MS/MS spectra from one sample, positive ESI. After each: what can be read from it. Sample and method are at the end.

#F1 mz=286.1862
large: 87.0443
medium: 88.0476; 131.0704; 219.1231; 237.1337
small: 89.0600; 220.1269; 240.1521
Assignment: Likely formula C11H24O7 ([M+NH4]+, ion C11H28NO7+). (p = 0.71). Retention 1.4 min.
Chance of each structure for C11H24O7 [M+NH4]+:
- COC(O)COCCOCCOCCOCCO: 15%
- none of these: 85%
Fragment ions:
- 87.0443 = C4H7O2+
- 89.0600 = C4H9O2+
- 131.0704 = C6H11O3+
- 219.1231 = C10H19O5+ (CH9NO2 lost)
- 237.1337 = C10H21O6+ (CH7NO lost)

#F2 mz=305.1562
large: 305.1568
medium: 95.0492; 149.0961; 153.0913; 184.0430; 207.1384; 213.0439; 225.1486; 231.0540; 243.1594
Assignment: Composition C12H26NaO7+; not identified further. Another ion of the same compound would help confirm this. Retention 1.4 min.

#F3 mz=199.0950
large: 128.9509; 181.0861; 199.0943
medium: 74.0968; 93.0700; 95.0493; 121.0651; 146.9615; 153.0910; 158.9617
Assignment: Small ions: 93.0700 C7H9+. Retention 1.4 min.

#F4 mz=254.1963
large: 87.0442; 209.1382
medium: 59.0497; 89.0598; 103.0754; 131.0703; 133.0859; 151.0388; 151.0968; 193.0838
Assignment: Likely formula C11H24O5 ([M+NH4]+, ion C11H28NO5+). Class: Organooxygen compounds. A better scan would help confirm this. (p = 0.72). Retention 1.4 min.
Chance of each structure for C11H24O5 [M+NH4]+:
- 1-[2-[2-(2-ethoxyethoxy)ethoxy]ethoxy]-2-methoxyethane, CCOCCOCCOCCOCCOC: 15%
- none of these: 85%
Fragment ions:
- 59.0497 = C3H7O+
- 87.0442 = C4H7O2+
- 89.0598 = C4H9O2+
- 103.0754 = C5H11O2+
- 131.0703 = C6H11O3+
- 133.0859 = C6H13O3+
- 151.0968 = C6H15O4+
- 209.1382 = C9H21O5+ (C2H7N lost)

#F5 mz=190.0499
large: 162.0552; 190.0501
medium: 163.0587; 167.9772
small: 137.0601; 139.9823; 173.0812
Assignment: [M+H]+ of C10H7NO3, probably Kynurenic acid, O=C(O)c1cc(=O)c2ccccc2[nH]1. A better scan would help confirm this. (p = 0.72). Retention 1.4 min.
Chance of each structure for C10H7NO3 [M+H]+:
- Kynurenic acid, O=C(O)c1cc(=O)c2ccccc2[nH]1: 72%
- none of these: 28%
Fragment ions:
- 162.0552 = C9H8NO2+ (CO lost)
- 190.0501 = C10H8NO3+ precursor

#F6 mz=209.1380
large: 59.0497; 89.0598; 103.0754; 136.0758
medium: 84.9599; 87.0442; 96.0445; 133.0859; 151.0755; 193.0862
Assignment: Ion formula probably C9H21O5+. A better scan would help confirm this. Some main peaks are unassigned, so the spectrum may be mixed. Retention 1.4 min.

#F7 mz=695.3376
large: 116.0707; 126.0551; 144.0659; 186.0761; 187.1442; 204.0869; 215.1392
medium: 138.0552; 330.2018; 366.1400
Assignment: Ion formula probably C29H51N4O15+. (p = 0.75). Retention 1.4 min.
Fragment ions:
- 116.0707 = C5H10NO2+
- 126.0551 = C6H8NO2+
- 138.0552 = C7H8NO2+
- 144.0659 = C6H10NO3+
- 186.0761 = C8H12NO4+
- 187.1442 = C9H19N2O2+
- 204.0869 = C8H14NO5+
- 215.1392 = C10H19N2O3+
- 330.2018 = C15H28N3O5+
- 366.1400 = C14H24NO10+

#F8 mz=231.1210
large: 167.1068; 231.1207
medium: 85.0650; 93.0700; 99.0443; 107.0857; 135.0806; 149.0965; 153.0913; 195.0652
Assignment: Likely formula C9H20O5 ([M+Na]+, ion C9H20NaO5+). Another ion of the same compound would help confirm this. (p = 0.73). Retention 1.4 min.
Fragment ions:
- 85.0650 = C5H9O+
- 93.0700 = C7H9+
- 99.0443 = C5H7O2+
- 107.0857 = C8H11+
- 135.0806 = C9H11O+ (H9NaO4 lost)
- 153.0913 = C9H13O2+ (H7NaO3 lost)
- 231.1207 = C9H20NaO5+ precursor

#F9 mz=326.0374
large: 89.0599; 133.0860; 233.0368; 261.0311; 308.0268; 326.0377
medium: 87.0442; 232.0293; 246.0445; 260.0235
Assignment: Composition C11H12N5O3S2+; not identified further. (p = 0.91). Retention 1.4 min.
Fragment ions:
- 87.0442 = C4H7O2+
- 232.0293 = C9H6N5OS+ (C2H6O2S lost)
- 246.0445 = C10H8N5OS+ (CH4O2S lost)
- 260.0235 = C10H6N5O2S+ (CH6OS lost)
- 261.0311 = C10H7N5O2S+•
- 308.0268 = C11H10N5O2S2+ (H2O lost)
- 326.0377 = C11H12N5O3S2+ precursor

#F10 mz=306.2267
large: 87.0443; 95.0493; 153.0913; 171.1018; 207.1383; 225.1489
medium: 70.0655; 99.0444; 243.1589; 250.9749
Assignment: Ion formula probably C15H32NO5+. (p = 0.69). Retention 1.4 min.
Fragment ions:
- 87.0443 = C4H7O2+
- 95.0493 = C6H7O+
- 99.0444 = C5H7O2+
- 153.0913 = C9H13O2+
- 207.1383 = C13H19O2+ (C2H13NO3 lost)
- 225.1489 = C13H21O3+ (C2H11NO2 lost)
- 243.1589 = C13H23O4+ (C2H9NO lost)

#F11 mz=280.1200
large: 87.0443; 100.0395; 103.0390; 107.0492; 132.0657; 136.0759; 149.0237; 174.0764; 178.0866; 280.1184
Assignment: Likely formula C14H17NO5 ([M+H]+, ion C14H18NO5+). (p = 0.74). Retention 1.4 min.
Fragment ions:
- 87.0443 = C4H7O2+
- 100.0395 = C4H6NO2+
- 103.0390 = C4H7O3+
- 107.0492 = C7H7O+
- 132.0657 = C5H10NO3+
- 136.0759 = C8H10NO+
- 149.0237 = C8H5O3+
- 174.0764 = C7H12NO4+
- 178.0866 = C10H12NO2+
- 280.1184 = C14H18NO5+ precursor

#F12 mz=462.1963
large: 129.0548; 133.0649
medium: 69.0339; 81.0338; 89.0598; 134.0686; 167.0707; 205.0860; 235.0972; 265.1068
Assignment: Likely formula C20H28O11 ([M+NH4]+, ion C20H32NO11+). (p = 0.78). Retention 1.4 min.
Fragment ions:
- 69.0339 = C4H5O+
- 81.0338 = C5H5O+
- 89.0598 = C4H9O2+
- 129.0548 = C6H9O3+
- 133.0649 = C9H9O+
- 167.0707 = C9H11O3+
- 205.0860 = C12H13O3+
- 235.0972 = C13H15O4+
- 265.1068 = C14H17O5+

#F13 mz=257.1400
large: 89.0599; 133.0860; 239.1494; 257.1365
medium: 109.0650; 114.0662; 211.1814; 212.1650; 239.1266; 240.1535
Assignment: Small ions: 89.0599 C4H9O2+. Often a marker: 89.0599 (polyethylene glycol unit); isomers are possible. Retention 1.4 min.

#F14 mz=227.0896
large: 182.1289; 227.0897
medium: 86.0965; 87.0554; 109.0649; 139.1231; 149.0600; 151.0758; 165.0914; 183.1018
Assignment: Small ions: 87.0554 C3H7N2O+. Retention 1.4 min.

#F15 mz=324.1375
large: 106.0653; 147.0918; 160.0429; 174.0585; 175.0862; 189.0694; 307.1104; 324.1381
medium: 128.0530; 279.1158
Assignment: [M+H]+ of C15H21N3O3S, probably CC1(C)SC(CNC(=O)C(N)c2ccccc2)NC1C(=O)O. (p = 0.70). Retention 1.5 min.
Chance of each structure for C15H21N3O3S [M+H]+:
- CC1(C)SC(CNC(=O)C(N)c2ccccc2)NC1C(=O)O: 70%
- none of these: 30%
Fragment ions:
- 106.0653 = C7H8N+ (piece *C(N)c1ccccc1)
- 128.0530 = C6H10NS+
- 147.0918 = C9H11N2+
- 160.0429 = C6H10NO2S+ (piece *C1NC(C(=O)O)C(C)(C)S1)
- 174.0585 = C7H12NO2S+ (piece *CC1NC(C(=O)O)C(C)(C)S1)
- 175.0862 = C10H11N2O+
- 189.0694 = C7H13N2O2S+ (piece *NCC1NC(C(=O)O)C(C)(C)S1)
- 279.1158 = C14H19N2O2S+ (CH3NO lost)
- 307.1104 = C15H19N2O3S+ (NH3 lost)
- 324.1381 = C15H22N3O3S+ precursor

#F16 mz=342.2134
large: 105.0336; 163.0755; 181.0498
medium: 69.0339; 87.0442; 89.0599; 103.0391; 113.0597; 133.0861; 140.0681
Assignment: Likely formula C14H28O8 ([M+NH4]+, ion C14H32NO8+). A better scan would help confirm this. (p = 0.75). Retention 1.5 min.
Fragment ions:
- 69.0339 = C4H5O+
- 87.0442 = C4H7O2+
- 89.0599 = C4H9O2+
- 103.0391 = C4H7O3+
- 105.0336 = C7H5O+
- 113.0597 = C6H9O2+
- 133.0861 = C6H13O3+
- 163.0755 = C10H11O2+
- 181.0498 = C9H9O4+

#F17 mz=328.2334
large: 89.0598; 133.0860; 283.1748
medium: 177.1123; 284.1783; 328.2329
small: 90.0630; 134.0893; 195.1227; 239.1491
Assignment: Tentatively CCOCCOCCOCCOCCOCCOCCO (C14H30O7, [M+NH4]+). Class: Organooxygen compounds. (p = 0.63). Retention 1.5 min.
Chance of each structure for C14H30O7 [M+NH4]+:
- CCOCCOCCOCCOCCOCCOCCO: 63%
- none of these: 37%
Fragment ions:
- 89.0598 = C4H9O2+
- 133.0860 = C6H13O3+
- 177.1123 = C8H17O4+
- 195.1227 = C8H19O5+
- 283.1748 = C12H27O7+ (C2H7N lost)
- 328.2329 = C14H34NO7+ precursor

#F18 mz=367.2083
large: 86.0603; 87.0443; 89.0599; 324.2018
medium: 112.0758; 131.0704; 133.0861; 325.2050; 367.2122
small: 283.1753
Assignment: Losses from the precursor: HNCO to 324.2018. Small ions: 89.0599 C4H9O2+, 87.0443 C4H7O2+, 86.0603 C4H8NO+. Often a marker: 89.0599 (polyethylene glycol unit); isomers are possible. Retention 1.6 min.

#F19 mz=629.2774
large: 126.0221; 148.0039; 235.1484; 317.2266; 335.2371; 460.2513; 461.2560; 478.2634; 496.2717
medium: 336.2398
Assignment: Ion formula probably C26H49N2O11S2+. (p = 0.51). Retention 1.6 min.
Fragment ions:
- 126.0221 = C2H8NO3S+
- 460.2513 = C23H40O7S+•

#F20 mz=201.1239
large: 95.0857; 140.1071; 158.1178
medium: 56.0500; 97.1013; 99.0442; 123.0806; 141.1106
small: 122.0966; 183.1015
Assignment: Composition C9H17N2O3+; not identified further. A better scan would help confirm this. (p = 0.95). Retention 1.6 min.
Fragment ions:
- 56.0500 = C3H6N+
- 95.0857 = C7H11+
- 97.1013 = C7H13+
- 99.0442 = C5H7O2+
- 122.0966 = C8H12N+ (CH5NO3 lost)
- 123.0806 = C8H11O+ (CH6N2O2 lost)
- 140.1071 = C8H14NO+ (CH3NO2 lost)
- 158.1178 = C8H16NO2+ (HNCO lost)

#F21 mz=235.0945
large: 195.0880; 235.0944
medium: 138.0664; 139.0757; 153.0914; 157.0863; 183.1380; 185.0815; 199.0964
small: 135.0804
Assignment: Ion formula probably C11H16NaO4+. A better scan would help confirm this. Some main peaks are unassigned, so the spectrum may be mixed. Retention 1.6 min.

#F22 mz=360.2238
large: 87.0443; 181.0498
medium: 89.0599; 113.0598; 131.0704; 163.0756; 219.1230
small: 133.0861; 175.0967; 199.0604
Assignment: Ion formula probably C14H34NO9+. (p = 0.58). Retention 1.6 min.
Fragment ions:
- 87.0443 = C4H7O2+
- 89.0599 = C4H9O2+
- 113.0598 = C6H9O2+
- 131.0704 = C6H11O3+
- 163.0756 = C10H11O2+
- 175.0967 = C8H15O4+
- 181.0498 = C9H9O4+

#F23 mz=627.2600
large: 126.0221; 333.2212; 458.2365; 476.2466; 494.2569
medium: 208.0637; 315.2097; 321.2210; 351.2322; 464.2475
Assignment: Likely formula C26H43NO11S2 ([M+NH4]+, ion C26H47N2O11S2+). (p = 0.81). Retention 1.6 min.
Fragment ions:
- 126.0221 = C2H8NO3S+
- 208.0637 = C7H14NO4S+
- 476.2466 = C22H38NO10+

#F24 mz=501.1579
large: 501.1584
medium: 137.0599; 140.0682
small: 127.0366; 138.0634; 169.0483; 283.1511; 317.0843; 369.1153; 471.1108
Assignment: Tentatively Kelampayoside A, COc1cc(OC2OC(COC3OCC(O)(CO)C3O)C(O)C(O)C2O)cc(OC)c1OC or a related isomer (C20H30O13, [M+Na]+). (p = 0.65). Retention 1.6 min.
Chance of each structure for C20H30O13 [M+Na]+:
- Kelampayoside A, COc1cc(OC2OC(COC3OCC(O)(CO)C3O)C(O)C(O)C2O)cc(OC)c1OC: 7%
- COc1cc(OC2OC(COC3OCC(O)C(O)C3O)C(O)C(O)C2O)cc(OC)c1OC: 4%
- none of these: 89%
Fragment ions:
- 127.0366 = C4H8NaO3+
- 137.0599 = C8H9O2+
- 169.0483 = C6H10NaO4+
- 283.1511 = C13H24NaO5+
- 317.0843 = C11H18NaO9+
- 369.1153 = C15H22NaO9+
- 471.1108 = C18H24NaO13+ (C2H6 lost)
- 501.1584 = C20H30NaO13+ precursor

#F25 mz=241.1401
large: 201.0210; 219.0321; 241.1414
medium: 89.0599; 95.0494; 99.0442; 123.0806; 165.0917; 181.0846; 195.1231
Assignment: Small ions: 89.0599 C4H9O2+. Often a marker: 89.0599 (polyethylene glycol unit); isomers are possible. Retention 1.6 min.

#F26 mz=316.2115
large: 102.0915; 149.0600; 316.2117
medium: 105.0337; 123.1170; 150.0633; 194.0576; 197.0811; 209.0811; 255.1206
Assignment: Likely formula C16H29NO5 ([M+H]+, ion C16H30NO5+). A better scan would help confirm this. (p = 0.91). Retention 1.6 min.
Chance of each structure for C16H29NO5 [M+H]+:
- COC(=O)CCC(=O)OCCN1C(C)(C)CC(O)CC1(C)C: 40%
- C=C(CC(=O)OC)OOCCN1C(C)(C)CC(O)CC1(C)C: 4%
- none of these: 56%
Fragment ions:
- 102.0915 = C5H12NO+
- 105.0337 = C7H5O+
- 123.1170 = C9H15+
- 149.0600 = C9H9O2+
- 316.2117 = C16H30NO5+ precursor

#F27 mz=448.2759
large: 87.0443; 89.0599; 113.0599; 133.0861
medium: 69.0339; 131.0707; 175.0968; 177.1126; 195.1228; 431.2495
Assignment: Losses from the precursor: NH3 to 431.2495. Small ions: 89.0599 C4H9O2+, 87.0443 C4H7O2+, 69.0339 C4H5O+. Often a marker: 89.0599 (polyethylene glycol unit); isomers are possible. Retention 1.6 min.

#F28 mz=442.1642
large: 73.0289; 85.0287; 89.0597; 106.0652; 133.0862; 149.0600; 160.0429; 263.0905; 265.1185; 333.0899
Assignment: Likely formula C19H27N3O7S ([M+H]+, ion C19H28N3O7S+). A better scan would help confirm this. (p = 0.82). Retention 1.6 min.
Chance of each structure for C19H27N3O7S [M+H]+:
- CC1(C)SC(C(NC(=O)C(N)c2ccccc2)C(=O)OCC(O)CO)NC1C(=O)O (in silico): 13%
- none of these: 87%
Fragment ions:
- 73.0289 = C3H5O2+
- 85.0287 = C4H5O2+
- 89.0597 = C4H9O2+
- 106.0652 = C7H8N+
- 133.0862 = C6H13O3+
- 149.0600 = C9H9O2+
- 160.0429 = C6H10NO2S+
- 265.1185 = C13H17N2O4+
- 333.0899 = C16H17N2O4S+

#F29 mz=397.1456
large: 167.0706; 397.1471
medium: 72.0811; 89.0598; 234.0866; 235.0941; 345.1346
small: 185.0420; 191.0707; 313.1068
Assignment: Tentatively Dihydrosyringin, COc1cc(CCCO)cc(OC)c1OC1OC(CO)C(O)C(O)C1O or a related isomer (C17H26O9, [M+Na]+). (p = 0.51). Retention 1.7 min.
Chance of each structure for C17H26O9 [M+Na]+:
- Dihydrosyringin, COc1cc(CCCO)cc(OC)c1OC1OC(CO)C(O)C(O)C1O: 41%
- none of these: 59%
Fragment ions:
- 89.0598 = C4H9O2+
- 167.0706 = C9H11O3+
- 185.0420 = C6H10NaO5+
- 234.0866 = C11H15NaO4+•
- 235.0941 = C11H16NaO4+
- 397.1471 = C17H26NaO9+ precursor

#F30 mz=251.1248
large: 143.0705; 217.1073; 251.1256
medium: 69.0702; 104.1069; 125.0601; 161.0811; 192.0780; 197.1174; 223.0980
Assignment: Likely formula C12H20O4 ([M+Na]+, ion C12H20NaO4+). Retention 1.7 min.

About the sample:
Organism: Homo sapiens
Instrument: Q Exactive
Material: feces
Method: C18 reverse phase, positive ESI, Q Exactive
Extract: ethanol-water (9:1)
Repository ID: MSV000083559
